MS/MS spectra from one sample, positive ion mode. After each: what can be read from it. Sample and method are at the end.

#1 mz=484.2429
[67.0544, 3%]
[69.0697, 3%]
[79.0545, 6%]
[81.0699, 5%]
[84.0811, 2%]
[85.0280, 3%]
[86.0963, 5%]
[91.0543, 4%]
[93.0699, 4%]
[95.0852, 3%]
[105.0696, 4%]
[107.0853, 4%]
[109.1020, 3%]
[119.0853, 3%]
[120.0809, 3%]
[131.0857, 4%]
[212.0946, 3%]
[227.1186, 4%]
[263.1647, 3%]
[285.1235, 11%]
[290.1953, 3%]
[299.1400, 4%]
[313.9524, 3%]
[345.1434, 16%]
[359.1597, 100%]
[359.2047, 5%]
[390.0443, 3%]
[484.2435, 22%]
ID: By mass alone: 86.0963 C5H12N+, 79.0545 C6H7+. No formula scored well. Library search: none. Retention 5.5 min.

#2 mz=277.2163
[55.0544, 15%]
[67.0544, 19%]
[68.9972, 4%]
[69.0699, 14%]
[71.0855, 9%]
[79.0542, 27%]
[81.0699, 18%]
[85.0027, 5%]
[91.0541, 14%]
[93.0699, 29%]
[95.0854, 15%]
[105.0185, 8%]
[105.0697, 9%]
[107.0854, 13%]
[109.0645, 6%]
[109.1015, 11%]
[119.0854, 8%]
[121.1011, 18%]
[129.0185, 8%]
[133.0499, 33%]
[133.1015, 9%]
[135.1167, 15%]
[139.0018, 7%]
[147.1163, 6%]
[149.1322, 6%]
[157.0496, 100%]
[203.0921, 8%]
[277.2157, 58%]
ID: Ion formula C18H29O2+; adduct and structure open. (p = 1.00). Retention 5.6 min.
Assigned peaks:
277.2157: C18H29O2+ (precursor)
149.1322: C11H17+
147.1163: C11H15+
135.1167: C10H15+
133.1015: C10H13+
121.1011: C9H13+
119.0854: C9H11+
109.1015: C8H13+
109.0645: C7H9O+
107.0854: C8H11+
105.0697: C8H9+
95.0854: C7H11+
93.0699: C7H9+
91.0541: C7H7+
81.0699: C6H9+
79.0542: C6H7+
71.0855: C5H11+
69.0699: C5H9+
68.9972: C3HO2+
67.0544: C5H7+
55.0544: C4H7+

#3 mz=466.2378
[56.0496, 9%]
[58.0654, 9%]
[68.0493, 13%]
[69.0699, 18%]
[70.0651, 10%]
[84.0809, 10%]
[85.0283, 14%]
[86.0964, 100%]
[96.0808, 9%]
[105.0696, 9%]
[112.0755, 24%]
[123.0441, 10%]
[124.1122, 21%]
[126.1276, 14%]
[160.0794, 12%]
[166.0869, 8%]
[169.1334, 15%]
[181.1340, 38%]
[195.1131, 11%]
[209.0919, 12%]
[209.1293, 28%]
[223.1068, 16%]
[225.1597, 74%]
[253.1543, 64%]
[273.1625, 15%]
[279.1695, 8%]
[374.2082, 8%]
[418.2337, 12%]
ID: Neutral losses: CH4S to 418.2337. By mass alone: 169.1334 C9H17N2O+, 166.0869 C9H12NO2+, 126.1276 C8H16N+, 124.1122 C8H14N+, 123.0441 C7H7O2+, 112.0755 C6H10NO+, 105.0696 C8H9+, 96.0808 C6H10N+, 86.0964 C5H12N+, 85.0283 C4H5O2+, 84.0809 C5H10N+, 70.0651 C4H8N+, 69.0699 C5H9+, 68.0493 C4H6N+, 58.0654 C3H8N+, 56.0496 C3H6N+. Possible markers: 86.0964 (leucine or isoleucine immonium). Tentative formulas, best first: C23H36N3O5S+ 0.37. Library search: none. Retention 5.6 min.

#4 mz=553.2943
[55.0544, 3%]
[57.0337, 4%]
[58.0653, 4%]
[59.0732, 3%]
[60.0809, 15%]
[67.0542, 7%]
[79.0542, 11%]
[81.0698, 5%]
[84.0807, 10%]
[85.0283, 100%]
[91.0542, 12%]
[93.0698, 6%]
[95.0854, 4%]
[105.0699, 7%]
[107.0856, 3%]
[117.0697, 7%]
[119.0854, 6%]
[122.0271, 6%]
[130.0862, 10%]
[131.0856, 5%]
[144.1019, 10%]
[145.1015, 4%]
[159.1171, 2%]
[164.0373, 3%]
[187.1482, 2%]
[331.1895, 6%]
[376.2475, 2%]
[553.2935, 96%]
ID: Tentative formulas, best first: C28H45N2O7S+ 0.51. Assuming C28H45N2O7S+: main product ions: 331.1895 C20H27O4+, 145.1015 C11H13+, 144.1019 C7H14NO2+, 131.0856 C10H11+, 130.0862 C6H12NO2+, 122.0271 C3H8NO2S+, 119.0854 C9H11+, 117.0697 C9H9+, 105.0699 C8H9+, 95.0854 C7H11+, 93.0698 C7H9+, 91.0542 C7H7+, 85.0283 C4H5O2+, 84.0807 C5H10N+, 81.0698 C6H9+, 79.0542 C6H7+, 67.0542 C5H7+, 60.0809 C3H10N+. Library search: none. Retention 5.5 min.

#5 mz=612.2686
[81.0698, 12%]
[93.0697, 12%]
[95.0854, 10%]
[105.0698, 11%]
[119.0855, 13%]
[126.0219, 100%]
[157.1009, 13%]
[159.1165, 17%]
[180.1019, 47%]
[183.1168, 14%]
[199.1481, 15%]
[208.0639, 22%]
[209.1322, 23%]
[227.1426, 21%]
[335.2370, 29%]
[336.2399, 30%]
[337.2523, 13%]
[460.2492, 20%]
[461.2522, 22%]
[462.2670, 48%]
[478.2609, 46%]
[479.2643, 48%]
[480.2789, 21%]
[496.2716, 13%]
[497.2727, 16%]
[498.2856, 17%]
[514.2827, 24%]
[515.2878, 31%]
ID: Tentative composition C26H47N2O10S2+. The selected precursor is its M+1 isotope peak. (p = 0.66). Retention 5.5 min.

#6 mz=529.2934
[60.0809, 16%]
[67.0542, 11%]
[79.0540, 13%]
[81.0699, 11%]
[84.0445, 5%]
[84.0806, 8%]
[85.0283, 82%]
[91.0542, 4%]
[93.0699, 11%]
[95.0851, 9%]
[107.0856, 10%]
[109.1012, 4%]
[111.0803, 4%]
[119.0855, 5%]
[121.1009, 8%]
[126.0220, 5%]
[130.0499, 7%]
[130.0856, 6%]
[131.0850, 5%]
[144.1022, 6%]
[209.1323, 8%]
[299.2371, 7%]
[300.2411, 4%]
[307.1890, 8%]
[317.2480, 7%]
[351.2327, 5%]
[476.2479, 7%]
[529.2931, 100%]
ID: By mass alone: 144.1022 C7H14NO2+, 131.0850 C10H11+, 130.0499 C5H8NO3+, 121.1009 C9H13+, 119.0855 C9H11+, 111.0803 C7H11O+, 109.1012 C8H13+, 107.0856 C8H11+, 95.0851 C7H11+, 93.0699 C7H9+, 91.0542 C7H7+, 85.0283 C4H5O2+, 84.0806 C5H10N+, 84.0445 C4H6NO+, 81.0699 C6H9+, 79.0540 C6H7+, 67.0542 C5H7+, 60.0809 C3H10N+. Possible markers: 85.0283 (the acylcarnitine marker). Tentative formulas, best first: C26H45N2O7S+ 0.17. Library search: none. Retention 5.5 min.

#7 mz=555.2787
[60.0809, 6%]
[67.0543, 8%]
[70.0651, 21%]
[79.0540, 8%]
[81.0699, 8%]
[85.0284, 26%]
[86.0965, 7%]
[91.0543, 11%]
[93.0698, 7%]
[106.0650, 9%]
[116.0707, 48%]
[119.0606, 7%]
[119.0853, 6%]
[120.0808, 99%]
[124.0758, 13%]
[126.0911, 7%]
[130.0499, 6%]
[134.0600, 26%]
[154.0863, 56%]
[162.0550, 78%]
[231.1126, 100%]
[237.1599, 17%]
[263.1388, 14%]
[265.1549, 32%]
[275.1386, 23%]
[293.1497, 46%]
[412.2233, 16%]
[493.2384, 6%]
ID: Tentative composition C29H39N4O7+. (p = 0.56). Retention 5.5 min.
Assigned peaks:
412.2233: C23H30N3O4+
293.1497: C15H21N2O4+
275.1386: C15H19N2O3+
265.1549: C14H21N2O3+
263.1388: C14H19N2O3+
237.1599: C13H21N2O2+
231.1126: C13H15N2O2+
162.0550: C9H8NO2+
154.0863: C8H12NO2+
134.0600: C8H8NO+
130.0499: C5H8NO3+
126.0911: C7H12NO+
124.0758: C7H10NO+
120.0808: C8H10N+
119.0853: C9H11+
119.0606: C7H7N2+
116.0707: C5H10NO2+
106.0650: C7H8N+
93.0698: C7H9+
91.0543: C7H7+
86.0965: C5H12N+
85.0284: C4H5O2+
81.0699: C6H9+
79.0540: C6H7+
70.0651: C4H8N+
67.0543: C5H7+
60.0809: C3H10N+

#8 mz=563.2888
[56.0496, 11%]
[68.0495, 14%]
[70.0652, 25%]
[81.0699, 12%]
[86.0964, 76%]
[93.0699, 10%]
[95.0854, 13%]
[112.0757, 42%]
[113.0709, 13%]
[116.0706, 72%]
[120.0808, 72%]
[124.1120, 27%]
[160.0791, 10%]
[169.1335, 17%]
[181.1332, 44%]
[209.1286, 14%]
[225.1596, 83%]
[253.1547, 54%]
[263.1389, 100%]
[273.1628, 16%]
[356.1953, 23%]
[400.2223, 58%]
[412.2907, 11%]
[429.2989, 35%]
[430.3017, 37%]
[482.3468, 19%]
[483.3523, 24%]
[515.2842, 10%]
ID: Ion C28H43N4O6S+, likely [M+H]+ of C28H42N4O6S; structure open. (p = 0.84). Retention 5.7 min.
Assigned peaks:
515.2842: C27H39N4O6+ (CH4S lost)
430.3017: C26H42N2OS+•
412.2907: C26H40N2S+•
400.2223: C22H30N3O4+
356.1953: C20H26N3O3+
263.1389: C14H19N2O3+
253.1547: C13H21N2O3+
225.1596: C12H21N2O2+
209.1286: C11H17N2O2+
181.1332: C10H17N2O+
169.1335: C9H17N2O+
160.0791: C7H14NOS+
124.1120: C8H14N+
120.0808: C8H10N+
116.0706: C5H10NO2+
113.0709: C5H9N2O+
112.0757: C6H10NO+
95.0854: C7H11+
93.0699: C7H9+
86.0964: C5H12N+
81.0699: C6H9+
70.0652: C4H8N+
68.0495: C4H6N+
56.0496: C3H6N+

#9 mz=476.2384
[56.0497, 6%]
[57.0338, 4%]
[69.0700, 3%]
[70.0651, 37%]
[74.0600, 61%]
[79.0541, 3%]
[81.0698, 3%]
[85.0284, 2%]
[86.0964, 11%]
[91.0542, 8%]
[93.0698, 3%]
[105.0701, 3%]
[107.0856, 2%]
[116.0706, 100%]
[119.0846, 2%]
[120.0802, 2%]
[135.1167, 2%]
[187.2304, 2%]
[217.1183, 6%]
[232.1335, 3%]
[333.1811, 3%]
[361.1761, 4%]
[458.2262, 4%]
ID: Tentative composition C24H34N3O7+. Class: Carboxylic acids and derivatives. (p = 0.60). Retention 5.6 min.
Assigned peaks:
361.1761: C19H25N2O5+
217.1183: C9H17N2O4+
116.0706: C5H10NO2+
91.0542: C7H7+
86.0964: C5H12N+
74.0600: C3H8NO+
70.0651: C4H8N+
56.0497: C3H6N+

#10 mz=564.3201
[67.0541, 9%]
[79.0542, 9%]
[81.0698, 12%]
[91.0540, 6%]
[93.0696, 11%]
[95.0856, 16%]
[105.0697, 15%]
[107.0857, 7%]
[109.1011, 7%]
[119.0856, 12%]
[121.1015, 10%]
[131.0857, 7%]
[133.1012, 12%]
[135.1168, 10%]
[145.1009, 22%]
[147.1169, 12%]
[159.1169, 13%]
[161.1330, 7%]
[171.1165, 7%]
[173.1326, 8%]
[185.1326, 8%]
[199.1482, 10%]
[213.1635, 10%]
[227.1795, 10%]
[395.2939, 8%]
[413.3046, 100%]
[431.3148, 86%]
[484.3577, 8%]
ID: Ion C27H50NO9S+, likely [M+NH4]+ of C27H46O9S; structure open. Retention 5.9 min.

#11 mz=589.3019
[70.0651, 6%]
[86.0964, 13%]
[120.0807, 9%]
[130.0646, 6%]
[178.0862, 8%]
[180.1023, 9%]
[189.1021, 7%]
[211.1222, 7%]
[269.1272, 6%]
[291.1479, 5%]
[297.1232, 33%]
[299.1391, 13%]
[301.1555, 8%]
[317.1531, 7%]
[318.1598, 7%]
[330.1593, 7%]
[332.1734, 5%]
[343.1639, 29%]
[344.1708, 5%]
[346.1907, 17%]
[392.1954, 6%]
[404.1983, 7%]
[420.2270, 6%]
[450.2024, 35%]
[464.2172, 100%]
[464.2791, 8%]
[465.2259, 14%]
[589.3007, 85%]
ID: Ion C33H41N4O6+, likely [M+H]+ of C33H40N4O6; structure open. Class: Tetrapyrroles and derivatives. (p = 0.88). Retention 5.4 min.
Possible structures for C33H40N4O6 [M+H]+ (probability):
CC=C1C(=Cc2[nH]c(C=C3N=C(CC4NC(=O)C(CC)=C4C)C(C)=C3CCC(=O)O)c(CCC(=O)O)c2C)NC(=O)C1C (in silico) 12%
other 88%
Assigned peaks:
589.3007: C33H41N4O6+ (precursor)
465.2259: C28H33O6+
464.2791: C29H38NO4+
464.2172: C26H30N3O5+
450.2024: C25H28N3O5+
420.2270: C25H30N3O3+
392.1954: C23H26N3O3+
346.1907: C22H24N3O+
343.1639: C19H23N2O4+
330.1593: C21H20N3O+
318.1598: C20H20N3O+
317.1531: C22H21O2+
301.1555: C17H21N2O3+
299.1391: C17H19N2O3+
297.1232: C17H17N2O3+
291.1479: C19H19N2O+
211.1222: C14H15N2+
189.1021: C11H13N2O+
180.1023: C10H14NO2+
178.0862: C10H12NO2+
130.0646: C9H8N+
120.0807: C8H10N+
86.0964: C5H12N+
70.0651: C4H8N+

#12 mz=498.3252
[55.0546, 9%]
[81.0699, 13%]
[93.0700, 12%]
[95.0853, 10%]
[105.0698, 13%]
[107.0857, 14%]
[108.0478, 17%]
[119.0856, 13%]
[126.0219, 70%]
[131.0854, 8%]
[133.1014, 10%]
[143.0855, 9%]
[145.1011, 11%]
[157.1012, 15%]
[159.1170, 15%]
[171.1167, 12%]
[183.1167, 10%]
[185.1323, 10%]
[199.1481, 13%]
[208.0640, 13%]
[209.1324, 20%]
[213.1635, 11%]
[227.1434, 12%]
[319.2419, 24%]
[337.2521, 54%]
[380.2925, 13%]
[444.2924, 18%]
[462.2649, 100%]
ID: Tentative composition C27H48NO5S+. (p = 0.55). Retention 5.5 min.
Possible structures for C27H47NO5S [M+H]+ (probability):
CC(CCC(=O)NCCS(=O)(=O)O)C1CCC2C3CC(C)C4CC(O)CCC4(C)C3CCC12C 5%
CC1CCC2(C)C(C1)CC(O)C1C2CCC2(C)C(C(C)CCC(=O)NCCS(=O)(=O)O)CCC12 4%
COC1CCC2(C)C(CCC3C2CCC2(C)C(C(C)CCC(=O)NCCS(=O)(=O)O)CCC32)C1 (in silico) 4%
CC1CC2CC(O)CCC2(C)C2CCC3(C)C(C(C)CCC(=O)NCCS(=O)(=O)O)CCC3C12 (in silico) 4%
CC(CCC(=O)NCCS(=O)(=O)O)C1CCC2C1(C)CCC1C3(C)CCCCC3CC(O)C12C 4%
other 79%
Assigned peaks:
444.2924: C27H42NO2S+ (3 H2O lost)
380.2925: C23H40O4+•
337.2521: C24H33O+
319.2419: C24H31+
227.1434: C16H19O+
213.1635: C16H21+
209.1324: C16H17+
208.0640: C7H14NO4S+
199.1481: C15H19+
185.1323: C14H17+
183.1167: C14H15+
171.1167: C13H15+
159.1170: C12H15+
157.1012: C12H13+
145.1011: C11H13+
143.0855: C11H11+
133.1014: C10H13+
131.0854: C10H11+
126.0219: C2H8NO3S+
119.0856: C9H11+
108.0478: C3H10NOS+
107.0857: C8H11+
105.0698: C8H9+
95.0853: C7H11+
93.0700: C7H9+
81.0699: C6H9+
55.0546: C4H7+

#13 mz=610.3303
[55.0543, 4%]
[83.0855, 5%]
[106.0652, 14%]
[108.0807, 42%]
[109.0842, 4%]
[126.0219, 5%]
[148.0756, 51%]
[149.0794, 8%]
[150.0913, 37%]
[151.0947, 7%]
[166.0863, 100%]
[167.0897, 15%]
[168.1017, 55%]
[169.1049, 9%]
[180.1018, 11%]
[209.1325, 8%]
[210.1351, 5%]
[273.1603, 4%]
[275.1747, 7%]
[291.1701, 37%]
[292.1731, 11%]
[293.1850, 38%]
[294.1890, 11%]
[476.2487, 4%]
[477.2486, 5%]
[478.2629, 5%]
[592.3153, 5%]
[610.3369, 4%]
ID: Tentative composition C33H45N4O7+. The selected precursor is its M+1 isotope peak. (p = 0.68). Retention 5.5 min.

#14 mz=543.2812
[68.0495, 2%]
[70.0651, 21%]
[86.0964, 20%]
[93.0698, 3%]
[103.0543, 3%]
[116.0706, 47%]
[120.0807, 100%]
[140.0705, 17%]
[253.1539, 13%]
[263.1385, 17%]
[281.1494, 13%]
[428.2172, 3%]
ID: By mass alone: 140.0705 C7H10NO2+, 120.0807 C8H10N+, 116.0706 C5H10NO2+, 86.0964 C5H12N+, 70.0651 C4H8N+. Possible markers: 120.0807 (phenylalanine immonium), 86.0964 (leucine or isoleucine immonium), 70.0651 (proline immonium). Tentative formulas, best first: C28H39N4O7+ 0.16. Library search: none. Retention 5.5 min.

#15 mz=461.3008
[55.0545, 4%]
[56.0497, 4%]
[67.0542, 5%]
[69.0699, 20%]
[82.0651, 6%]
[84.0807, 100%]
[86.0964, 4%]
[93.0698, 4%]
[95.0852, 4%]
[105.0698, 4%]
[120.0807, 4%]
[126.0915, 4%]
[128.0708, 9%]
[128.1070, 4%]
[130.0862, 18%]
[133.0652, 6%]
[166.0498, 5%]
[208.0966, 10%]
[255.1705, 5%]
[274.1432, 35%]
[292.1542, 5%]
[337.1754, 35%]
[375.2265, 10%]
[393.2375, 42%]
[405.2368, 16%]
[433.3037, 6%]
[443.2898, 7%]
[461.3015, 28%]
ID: Ion C26H41N2O5+, likely [M+H]+ of C26H40N2O5; structure open. (p = 0.87). Retention 5.7 min.
Assigned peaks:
461.3015: C26H41N2O5+ (precursor)
443.2898: C26H39N2O4+ (H2O lost)
405.2368: C22H33N2O5+ (C4H8 lost)
393.2375: C21H33N2O5+ (C5H8 lost)
375.2265: C21H31N2O4+ (C5H10O lost)
337.1754: C17H25N2O5+
292.1542: C16H22NO4+
274.1432: C16H20NO3+
255.1705: C13H23N2O3+
208.0966: C11H14NO3+
166.0498: C8H8NO3+
133.0652: C9H9O+
130.0862: C6H12NO2+
128.1070: C7H14NO+
128.0708: C6H10NO2+
95.0852: C7H11+
93.0698: C7H9+
84.0807: C5H10N+
82.0651: C5H8N+
69.0699: C5H9+
67.0542: C5H7+

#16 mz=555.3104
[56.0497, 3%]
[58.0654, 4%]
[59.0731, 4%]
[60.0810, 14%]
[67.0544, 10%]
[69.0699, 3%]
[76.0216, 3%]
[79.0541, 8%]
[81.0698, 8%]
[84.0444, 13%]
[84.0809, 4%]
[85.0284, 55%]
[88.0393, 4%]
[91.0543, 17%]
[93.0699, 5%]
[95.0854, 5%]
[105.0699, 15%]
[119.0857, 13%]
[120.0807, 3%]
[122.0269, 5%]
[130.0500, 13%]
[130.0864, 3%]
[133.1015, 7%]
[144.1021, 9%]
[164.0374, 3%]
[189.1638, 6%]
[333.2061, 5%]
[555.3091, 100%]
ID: Tentative formulas, best first: C28H47N2O7S+ 0.61. Assuming C28H47N2O7S+: peaks explained: 333.2061 C20H29O4+, 189.1638 C14H21+, 164.0374 C5H10NO3S+, 144.1021 C7H14NO2+, 133.1015 C10H13+, 130.0864 C6H12NO2+, 130.0500 C5H8NO3+, 122.0269 C3H8NO2S+, 120.0807 C8H10N+, 119.0857 C9H11+, 105.0699 C8H9+, 95.0854 C7H11+, 93.0699 C7H9+, 91.0543 C7H7+, 88.0393 C3H6NO2+, 85.0284 C4H5O2+, 84.0809 C5H10N+, 84.0444 C4H6NO+, 81.0698 C6H9+, 79.0541 C6H7+, 76.0216 C2H6NS+, 69.0699 C5H9+, 67.0544 C5H7+, 60.0810 C3H10N+, 58.0654 C3H8N+, 56.0497 C3H6N+. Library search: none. Retention 5.6 min.

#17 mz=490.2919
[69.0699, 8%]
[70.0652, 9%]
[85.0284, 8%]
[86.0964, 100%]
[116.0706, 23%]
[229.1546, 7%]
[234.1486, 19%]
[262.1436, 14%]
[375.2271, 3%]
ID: Ion C26H40N3O6+, likely [M+H]+ of C26H39N3O6; structure open. Class: Carboxylic acids and derivatives. (p = 0.86). Retention 5.6 min.
Assigned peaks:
262.1436: C15H20NO3+
234.1486: C14H20NO2+
229.1546: C11H21N2O3+
116.0706: C5H10NO2+
86.0964: C5H12N+
85.0284: C4H5O2+
70.0652: C4H8N+
69.0699: C5H9+

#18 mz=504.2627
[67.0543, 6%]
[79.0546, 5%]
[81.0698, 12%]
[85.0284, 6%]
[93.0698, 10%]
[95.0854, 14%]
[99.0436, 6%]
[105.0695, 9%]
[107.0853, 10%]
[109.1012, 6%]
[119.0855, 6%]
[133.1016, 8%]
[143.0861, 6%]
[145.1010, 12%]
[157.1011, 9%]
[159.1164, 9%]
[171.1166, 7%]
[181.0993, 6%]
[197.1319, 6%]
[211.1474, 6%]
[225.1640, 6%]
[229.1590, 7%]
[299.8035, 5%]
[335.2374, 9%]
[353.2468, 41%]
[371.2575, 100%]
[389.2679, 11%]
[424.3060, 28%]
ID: Ion formula C24H42NO8S+; adduct and structure open. Retention 5.7 min.

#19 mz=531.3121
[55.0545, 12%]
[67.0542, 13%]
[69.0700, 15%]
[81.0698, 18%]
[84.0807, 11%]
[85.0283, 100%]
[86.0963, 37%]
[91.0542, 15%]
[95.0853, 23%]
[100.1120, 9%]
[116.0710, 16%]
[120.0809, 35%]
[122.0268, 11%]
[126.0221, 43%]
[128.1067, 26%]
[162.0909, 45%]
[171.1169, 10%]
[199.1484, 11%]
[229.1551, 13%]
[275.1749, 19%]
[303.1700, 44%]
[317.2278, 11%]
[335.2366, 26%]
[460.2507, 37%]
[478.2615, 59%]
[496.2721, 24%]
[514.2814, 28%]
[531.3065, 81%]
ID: By mass alone: 171.1169 C13H15+, 128.1067 C7H14NO+, 120.0809 C8H10N+, 116.0710 C5H10NO2+, 100.1120 C6H14N+, 95.0853 C7H11+, 91.0542 C7H7+, 86.0963 C5H12N+, 85.0283 C4H5O2+, 84.0807 C5H10N+, 81.0698 C6H9+, 69.0700 C5H9+, 67.0542 C5H7+, 55.0545 C4H7+. Possible markers: 120.0809 (phenylalanine immonium), 91.0542 (benzyl or tropylium), 86.0963 (leucine or isoleucine immonium). Tentative formulas, best first: C26H47N2O7S+ 0.14. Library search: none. Retention 5.8 min.

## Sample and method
Species: Mus musculus
Mass spectrometer: Q Exactive
Study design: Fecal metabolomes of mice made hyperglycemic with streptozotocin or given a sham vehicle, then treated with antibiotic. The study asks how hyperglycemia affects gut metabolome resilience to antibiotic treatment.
Material: feces
Strain: C57BL/6J
Method: Q Exactive
Project: Hyperglycemic Gut Antibiotic Resilience
